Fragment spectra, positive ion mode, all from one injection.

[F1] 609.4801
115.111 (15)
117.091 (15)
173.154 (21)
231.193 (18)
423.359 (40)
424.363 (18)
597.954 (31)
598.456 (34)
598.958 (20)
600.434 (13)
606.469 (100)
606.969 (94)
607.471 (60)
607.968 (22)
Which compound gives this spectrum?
Tentative composition C35H65N2O6+. Another ion of the same compound would help confirm this. RT 530 s.

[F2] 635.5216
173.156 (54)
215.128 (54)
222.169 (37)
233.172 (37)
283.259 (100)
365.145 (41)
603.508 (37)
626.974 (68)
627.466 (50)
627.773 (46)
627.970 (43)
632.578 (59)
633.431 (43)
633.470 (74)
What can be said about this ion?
Tentative composition C39H71O6+. This scan alone may not settle the call. RT 540 s.

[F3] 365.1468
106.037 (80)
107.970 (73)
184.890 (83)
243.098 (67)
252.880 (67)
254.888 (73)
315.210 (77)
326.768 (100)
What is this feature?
Tentative composition C19H22N2NaO4+. Another ion of the same compound would help confirm this. RT 575 s.

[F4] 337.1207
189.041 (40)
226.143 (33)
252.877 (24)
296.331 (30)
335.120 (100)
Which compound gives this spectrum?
Tentative composition C16H23ClNaO4+. Another ion of the same compound would help confirm this. RT 579 s.

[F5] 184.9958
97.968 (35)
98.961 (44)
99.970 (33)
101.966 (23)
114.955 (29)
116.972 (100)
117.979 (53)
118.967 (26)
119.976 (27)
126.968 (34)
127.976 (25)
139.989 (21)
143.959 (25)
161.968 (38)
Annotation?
Reads as inorganic or metal-containing ion. This scan alone may not settle the call. RT 595 s.

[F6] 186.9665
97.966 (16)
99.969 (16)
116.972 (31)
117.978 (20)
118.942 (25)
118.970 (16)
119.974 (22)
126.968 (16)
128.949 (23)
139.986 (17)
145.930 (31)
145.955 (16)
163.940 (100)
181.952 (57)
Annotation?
Reads as inorganic or metal-containing ion. RT 597 s.

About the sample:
Species: Homo sapiens
Instrument: maXis
Material: skin swab
Study: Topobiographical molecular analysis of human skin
